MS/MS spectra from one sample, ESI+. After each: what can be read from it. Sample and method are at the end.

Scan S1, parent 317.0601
- dominant (above 60% of base peak): 302.0421
- minor (5-25%): 303.0532 [C15H11O7+ (CH2 lost)] 149.1447 168.0042
- trace (below 5%): 109.1031 304.1693
Result: Tentative composition C16H13O7+. Confidence 0.80. Observed at 8.3 min.

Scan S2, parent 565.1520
- dominant (above 60% of base peak): 427.1008 [C22H19O9+ (C4H10O5 lost)] 409.0921 511.1173 [C26H23O11+ (3 H2O lost)]
- major (25-60%): 529.1295 [C26H25O12+ (2 H2O lost)] 379.0795 493.1127 [C26H21O10+ (H8O4 lost)] 410.0986 481.1119 [C25H21O10+ (CH8O4 lost)] 547.1442 [C26H27O13+ (H2O lost)] 499.1193 [C25H23O11+ (CH6O3 lost)]
Result: C26H29O14+; most likely C26H28O14 as [M+H]+. No structure assigned. This scan alone may not settle the call. Confidence 0.91. Observed at 5.0 min.

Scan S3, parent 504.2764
- dominant (above 60% of base peak): 203.1799 [C15H23+]
- minor (5-25%): 221.1889 [C15H25O+] 95.0846 [C7H11+] 204.1795 147.1158 [C11H15+] 127.0381 [C6H7O3+] 105.0174 [C3H5O4+] 161.1317 [C12H17+] 145.0480 [C6H9O4+] 249.0596 [C9H13O8+]
Result: C24H42NO10+; most likely C24H38O10 as [M+NH4]+. No structure assigned. This scan alone may not settle the call. Confidence 0.92. Observed at 7.5 min.

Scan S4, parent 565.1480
- dominant (above 60% of base peak): 427.1024 [C22H19O9+ (C4H10O5 lost)] 511.1271 [C26H23O11+ (3 H2O lost)] 409.0920 529.1298 [C26H25O12+ (2 H2O lost)] 445.1107 [C22H21O10+ (C4H8O4 lost)]
- major (25-60%): 379.0801 547.1459 [C26H27O13+ (H2O lost)] 469.1085 [C24H21O10+ (C2H8O4 lost)] 481.1093 [C25H21O10+ (CH8O4 lost)] 457.1171 [C23H21O10+ (C3H8O4 lost)]
Result: C26H29O14+; most likely C26H28O14 as [M+H]+. No structure assigned. This scan alone may not settle the call. Confidence 0.87. Observed at 5.0 min.

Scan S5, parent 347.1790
- dominant (above 60% of base peak): 189.0553 [C11H9O3+ (C9H18O2 lost)] 207.0670 [C11H11O4+ (C9H16O lost)]
- major (25-60%): 311.1638 [C20H23O3+ (2 H2O lost)] 255.1025 329.1774 [C20H25O4+ (H2O lost)] 109.1014 [C8H13+]
- minor (5-25%): 285.1884 95.0847 [C7H11+] 81.0690 [C6H9+] 203.0711 [C12H11O3+ (C8H16O2 lost)]
Result: Tentative composition C20H27O5+. Confidence 0.77. Observed at 9.3 min.

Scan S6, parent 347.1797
- dominant (above 60% of base peak): 329.1726 [C20H25O4+ (H2O lost)] 189.0534 [C11H9O3+ (C9H18O2 lost)]
- major (25-60%): 207.0638 [C11H11O4+ (C9H16O lost)] 311.1652 [C20H23O3+ (2 H2O lost)] 330.1737 109.1003 [C8H13+]
- minor (5-25%): 243.1002 [C15H15O3+ (C5H12O2 lost)] 127.1138 255.1032 203.0722 [C12H11O3+ (C8H16O2 lost)]
Result: Tentative composition C20H27O5+. Confidence 0.77. Observed at 10.2 min.

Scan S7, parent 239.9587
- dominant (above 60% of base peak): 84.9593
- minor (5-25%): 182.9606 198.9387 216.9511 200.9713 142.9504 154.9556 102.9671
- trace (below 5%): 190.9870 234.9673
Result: Reads as inorganic or metal-containing ion. Confidence 0.80. Observed at 0.7 min.

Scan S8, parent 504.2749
- dominant (above 60% of base peak): 203.1808 [C15H23+] 221.1866
- major (25-60%): 147.1184 [C11H15+] 127.0374 [C6H7O3+] 145.0510 [C6H9O4+]
- minor (5-25%): 204.1864 105.0218 151.1094 85.0283 [C4H5O2+] 222.1936
Result: C24H42NO10+; most likely C24H38O10 as [M+NH4]+. No structure assigned. Class: Prenol lipids. This scan alone may not settle the call. Confidence 0.92. Observed at 8.9 min.

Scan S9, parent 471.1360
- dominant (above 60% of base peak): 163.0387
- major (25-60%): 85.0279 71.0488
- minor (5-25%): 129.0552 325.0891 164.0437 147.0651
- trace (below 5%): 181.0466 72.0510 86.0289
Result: Reads as metal adduct ion. Confidence 0.58. Observed at 5.9 min.

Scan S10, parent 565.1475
- dominant (above 60% of base peak): 427.1008 [C22H19O9+ (C4H10O5 lost)] 409.0916 511.1220 [C26H23O11+ (3 H2O lost)] 529.1276 [C26H25O12+ (2 H2O lost)]
- major (25-60%): 547.1509 445.1113 [C22H21O10+ (C4H8O4 lost)] 499.1208 [C25H23O11+ (CH6O3 lost)] 481.1050 457.1104 [C23H21O10+ (C3H8O4 lost)] 397.0911 [C21H17O8+ (C5H12O6 lost)]
Result: C26H29O14+; most likely C26H28O14 as [M+H]+. No structure assigned. This scan alone may not settle the call. Confidence 0.89. Observed at 5.0 min.

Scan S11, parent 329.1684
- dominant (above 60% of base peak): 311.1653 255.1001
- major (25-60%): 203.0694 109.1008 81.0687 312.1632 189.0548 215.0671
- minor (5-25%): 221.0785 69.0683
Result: Reads as metal adduct ion. Confidence 0.57. Observed at 9.3 min.

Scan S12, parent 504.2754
- dominant (above 60% of base peak): 203.1801 [C15H23+]
- minor (5-25%): 204.1809 221.1891 [C15H25O+] 105.0172 [C3H5O4+] 145.0484 [C6H9O4+] 95.0851 [C7H11+] 109.1000 [C8H13+] 133.0991 85.0313 147.1168 [C11H15+]
Result: C24H42NO10+; most likely C24H38O10 as [M+NH4]+. No structure assigned. This scan alone may not settle the call. Confidence 0.92. Observed at 7.5 min.

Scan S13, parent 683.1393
- dominant (above 60% of base peak): 331.0829
- major (25-60%): 683.1452 [C29H31O19+ precursor]
- minor (5-25%): 332.0923 507.1140 [C23H23O13+ (C6H8O6 lost)]
- trace (below 5%): 508.1707 616.2145
Result: Tentative composition C29H31O19+. This scan alone may not settle the call. Confidence 0.64. Observed at 5.2 min.

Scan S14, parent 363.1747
- dominant (above 60% of base peak): 269.1165 189.0552 [C11H9O3+ (C7H19NaO3 lost)]
- major (25-60%): 207.0645 287.1309
- minor (5-25%): 255.1045 327.1532 201.0536 [C10H10NaO3+ (C8H18O3 lost)] 203.0719 205.0480 [C9H10NaO4+ (C9H18O2 lost)] 270.1225
Result: Tentative composition C18H28NaO6+. The call may need more than this one scan. Confidence 0.58. Observed at 9.9 min.

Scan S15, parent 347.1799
- dominant (above 60% of base peak): 329.1750 [C20H25O4+ (H2O lost)] 189.0554 [C11H9O3+ (C9H18O2 lost)]
- major (25-60%): 207.0646 [C11H11O4+ (C9H16O lost)] 311.1604 [C20H23O3+ (2 H2O lost)]
- minor (5-25%): 330.1780 203.0700 [C12H11O3+ (C8H16O2 lost)] 243.1001 [C15H15O3+ (C5H12O2 lost)] 109.1005 [C8H13+] 127.1122 [C8H15O+] 71.0492 [C4H7O+]
Result: C20H27O5+; most likely C20H26O5 as [M+H]+. No structure assigned. Confidence 0.70. Observed at 7.8 min.

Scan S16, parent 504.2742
- dominant (above 60% of base peak): 203.1791 [C15H23+]
- minor (5-25%): 221.1896 [C15H25O+] 204.1820 145.0490 [C6H9O4+] 147.1193 105.0194 [C3H5O4+] 127.0403 [C6H7O3+] 161.1316 [C12H17+] 231.0500 [C9H11O7+] 249.0581 [C9H13O8+]
Result: C24H42NO10+; most likely C24H38O10 as [M+NH4]+. No structure assigned. Class: Prenol lipids. This scan alone may not settle the call. Confidence 0.92. Observed at 7.5 min.

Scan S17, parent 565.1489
- dominant (above 60% of base peak): 427.1016 [C22H19O9+ (C4H10O5 lost)] 529.1358 [C26H25O12+ (2 H2O lost)] 409.0906 547.1465 [C26H27O13+ (H2O lost)] 511.1205 [C26H23O11+ (3 H2O lost)]
- major (25-60%): 499.1225 [C25H23O11+ (CH6O3 lost)] 469.1149 [C24H21O10+ (C2H8O4 lost)] 379.0821 493.1089 [C26H21O10+ (H8O4 lost)] 457.1100 [C23H21O10+ (C3H8O4 lost)]
Result: C26H29O14+; most likely C26H28O14 as [M+H]+. No structure assigned. This scan alone may not settle the call. Confidence 0.89. Observed at 5.0 min.

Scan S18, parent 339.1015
- dominant (above 60% of base peak): 177.0551 [C10H9O3+ (C6H10O5 lost)]
- minor (5-25%): 145.0281 [C9H5O2+ (C7H14O6 lost)] 178.0558 97.0298 [C5H5O2+] 117.0292
- trace (below 5%): 199.0782
Result: Tentative composition C16H19O8+. Class: Cinnamic acids and derivatives. Confidence 0.79. Observed at 6.7 min.

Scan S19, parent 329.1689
- dominant (above 60% of base peak): 311.1643 [C20H23O3+ (H2O lost)]
- major (25-60%): 255.1028 [C16H15O3+ (C4H10O lost)] 109.1016 [C8H13+] 213.0542 [C13H9O3+ (C7H16O lost)] 312.1650 227.0703 [C14H11O3+ (C6H14O lost)]
- minor (5-25%): 189.0543 [C11H9O3+ (C9H16O lost)] 245.0788 [C14H13O4+ (C6H12 lost)] 207.0627 [C11H11O4+ (C9H14 lost)] 227.1048 [C15H15O2+ (C5H10O2 lost)]
Result: C20H25O4+; most likely C20H24O4 as [M+H]+. No structure assigned. Confidence 0.73. Observed at 9.1 min.

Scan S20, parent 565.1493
- dominant (above 60% of base peak): 409.0930 [C15H21O13+ (C11H8O lost)] 427.1037 529.1351 [C26H25O12+ (2 H2O lost)] 511.1224 [C26H23O11+ (3 H2O lost)]
- major (25-60%): 547.1476 [C26H27O13+ (H2O lost)] 445.1125 [C22H21O10+ (C4H8O4 lost)] 379.0829 [C14H19O12+ (C12H10O2 lost)] 493.1147 [C26H21O10+ (H8O4 lost)] 457.1070 [C23H21O10+ (C3H8O4 lost)] 499.1252 [C25H23O11+ (CH6O3 lost)]
Result: C26H29O14+; most likely C26H28O14 as [M+H]+. No structure assigned. This scan alone may not settle the call. Confidence 0.89. Observed at 5.0 min.

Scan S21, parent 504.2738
- dominant (above 60% of base peak): 203.1799 [C15H23+]
- minor (5-25%): 204.1811 127.0397 [C6H7O3+] 105.0158 221.1912 [C15H25O+] 145.0510 [C6H9O4+] 109.1029 [C8H13+] 147.1178 [C11H15+] 93.0679 [C7H9+]
- trace (below 5%): 85.0280 [C4H5O2+]
Result: C24H42NO10+; most likely C24H38O10 as [M+NH4]+. No structure assigned. Class: Prenol lipids. This scan alone may not settle the call. Confidence 0.91. Observed at 7.4 min.

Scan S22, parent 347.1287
- dominant (above 60% of base peak): 69.0696 [C5H9+]
- major (25-60%): 113.0224 [C5H5O3+] 171.1009 [C9H15O3+ (C6H8O6 lost)] 85.0278 [C4H5O2+] 97.0648 [C6H9O+] 73.0295 [C3H5O2+]
- minor (5-25%): 71.0114 [C3H3O2+] 141.0168 [C6H5O4+] 159.0285 [C6H7O5+ (C9H16O4 lost)] 97.0259
Result: Tentative composition C15H23O9+. This scan alone may not settle the call. Confidence 0.53. Observed at 4.7 min.

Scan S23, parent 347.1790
- dominant (above 60% of base peak): 329.1759 [C20H25O4+ (H2O lost)] 189.0568
- major (25-60%): 207.0632 [C11H11O4+ (C9H16O lost)] 243.1037 [C15H15O3+ (C5H12O2 lost)]
- minor (5-25%): 71.0479 [C4H7O+] 311.1661 [C20H23O3+ (2 H2O lost)] 313.1832 330.1754 127.1109 [C8H15O+] 231.1017 [C14H15O3+ (C6H12O2 lost)]
Result: Tentative composition C20H27O5+. Confidence 0.77. Observed at 10.5 min.

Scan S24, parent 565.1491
- dominant (above 60% of base peak): 427.1049 529.1310 [C26H25O12+ (2 H2O lost)] 409.0914 511.1227 [C26H23O11+ (3 H2O lost)]
- major (25-60%): 547.1446 [C26H27O13+ (H2O lost)] 499.1214 [C25H23O11+ (CH6O3 lost)] 481.1158 [C25H21O10+ (CH8O4 lost)] 445.1111 [C22H21O10+ (C4H8O4 lost)] 469.1148 [C24H21O10+ (C2H8O4 lost)] 379.0775
Result: C26H29O14+; most likely C26H28O14 as [M+H]+. No structure assigned. This scan alone may not settle the call. Confidence 0.87. Observed at 5.0 min.

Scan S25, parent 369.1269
- dominant (above 60% of base peak): 135.0444 [C8H7O2+]
- minor (5-25%): 165.0533 [C9H9O3+] 151.0764 [C9H11O2+] 136.0477 339.1247 [C20H19O5+ (CH2O lost)] 189.0903 [C12H13O2+ (C9H8O4 lost)]
- trace (below 5%): 219.1009 340.1246 149.0208 203.0791
Result: C21H21O6+; most likely C21H20O6 as [M+H]+. No structure assigned. Confidence 0.73. Observed at 10.2 min.
Structure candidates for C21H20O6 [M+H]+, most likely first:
- Kaerophyllin, COc1ccc(C=C2C(=O)OCC2Cc2ccc3c(c2)OCO3)cc1OC, p=0.14
- none of these, p=0.86

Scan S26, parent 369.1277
- dominant (above 60% of base peak): 135.0437 [C8H7O2+]
- major (25-60%): 149.0249 [C8H5O3+] 151.0754 [C9H11O2+]
- minor (5-25%): 339.1186 [C20H19O5+ (CH2O lost)] 165.0533 [C9H9O3+] 136.0453
- trace (below 5%): 333.1125 [C21H17O4+ (2 H2O lost)] 150.0247 152.0783 189.0924 [C12H13O2+ (C9H8O4 lost)]
Result: C21H21O6+; most likely C21H20O6 as [M+H]+. No structure assigned. Confidence 0.73. Observed at 10.7 min.
Structure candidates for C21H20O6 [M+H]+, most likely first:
- Kaerophyllin, COc1ccc(C=C2C(=O)OCC2Cc2ccc3c(c2)OCO3)cc1OC, p=0.14
- none of these, p=0.86

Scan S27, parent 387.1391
- dominant (above 60% of base peak): 165.0546 [C9H9O3+]
- major (25-60%): 135.0452 [C8H7O2+]
- minor (5-25%): 217.0839 [C13H13O3+ (C8H10O4 lost)] 166.0568 151.0769 [C9H11O2+] 149.0224 [C8H5O3+] 298.0801 136.0474 157.0683 187.0746 [C12H11O2+]
Result: Tentative composition C21H23O7+. Another ion of the same compound would help confirm this. Confidence 0.58. Observed at 10.2 min.

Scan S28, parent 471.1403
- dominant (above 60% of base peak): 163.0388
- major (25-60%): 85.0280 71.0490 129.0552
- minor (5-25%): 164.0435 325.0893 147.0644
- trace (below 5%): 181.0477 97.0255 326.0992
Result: Reads as metal adduct ion. Confidence 0.58. Observed at 5.7 min.

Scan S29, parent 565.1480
- dominant (above 60% of base peak): 427.1046 409.0932 [C15H21O13+ (C11H8O lost)] 511.1224 [C26H23O11+ (3 H2O lost)] 529.1309 [C26H25O12+ (2 H2O lost)]
- major (25-60%): 547.1419 [C26H27O13+ (H2O lost)] 379.0824 [C14H19O12+ (C12H10O2 lost)] 499.1169 445.1128 [C22H21O10+ (C4H8O4 lost)] 481.1078 [C25H21O10+ (CH8O4 lost)] 530.1382
Result: C26H29O14+; most likely C26H28O14 as [M+H]+. No structure assigned. This scan alone may not settle the call. Confidence 0.90. Observed at 5.0 min.

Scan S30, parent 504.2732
- dominant (above 60% of base peak): 203.1788 [C15H23+]
- minor (5-25%): 221.1893 [C15H25O+] 204.1838 105.0191 [C3H5O4+] 133.1026 [C10H13+] 85.0274 [C4H5O2+] 145.0468 161.1314 [C12H17+] 127.0423 151.0714
Result: C24H42NO10+; most likely C24H38O10 as [M+NH4]+. No structure assigned. Class: Prenol lipids. This scan alone may not settle the call. Confidence 0.89. Observed at 7.4 min.

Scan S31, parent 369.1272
- dominant (above 60% of base peak): 135.0438 [C8H7O2+]
- minor (5-25%): 151.0751 [C9H11O2+] 339.1236 [C20H19O5+ (CH2O lost)] 165.0567 189.0930 [C12H13O2+ (C9H8O4 lost)] 369.1269 136.0472 151.1061 149.0217 [C8H5O3+]
- trace (below 5%): 149.0521
Result: C21H21O6+; most likely C21H20O6 as [M+H]+. No structure assigned. Confidence 0.72. Observed at 10.2 min.
Structure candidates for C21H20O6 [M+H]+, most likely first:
- Kaerophyllin, COc1ccc(C=C2C(=O)OCC2Cc2ccc3c(c2)OCO3)cc1OC, p=0.13
- none of these, p=0.87

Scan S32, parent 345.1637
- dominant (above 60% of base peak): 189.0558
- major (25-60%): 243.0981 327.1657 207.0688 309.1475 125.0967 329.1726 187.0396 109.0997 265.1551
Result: Tentative composition C20H25O5+. Observed at 10.3 min.

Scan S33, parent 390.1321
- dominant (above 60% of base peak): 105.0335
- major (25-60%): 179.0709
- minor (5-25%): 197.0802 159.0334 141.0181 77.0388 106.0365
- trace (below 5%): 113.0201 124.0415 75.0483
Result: Reads as metal adduct ion. Confidence 0.56. Observed at 4.6 min.

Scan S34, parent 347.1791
- dominant (above 60% of base peak): 189.0546 [C11H9O3+ (C9H18O2 lost)] 329.1743 [C20H25O4+ (H2O lost)]
- major (25-60%): 207.0653 [C11H11O4+ (C9H16O lost)] 311.1616 [C20H23O3+ (2 H2O lost)]
- minor (5-25%): 330.1735 109.0999 [C8H13+] 203.0687 [C12H11O3+ (C8H16O2 lost)] 127.1101 [C8H15O+] 221.0819 [C12H13O4+ (C8H14O lost)] 190.0585
Result: C20H27O5+; most likely C20H26O5 as [M+H]+. No structure assigned. Confidence 0.71. Observed at 7.7 min.

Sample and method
Species: Eremophila subteretifolia
Mass spectrometer: micrOTOF-Q II
Setting: southwestern temperate
Material: leaf extract
Phylogenetic clade: h14
Title: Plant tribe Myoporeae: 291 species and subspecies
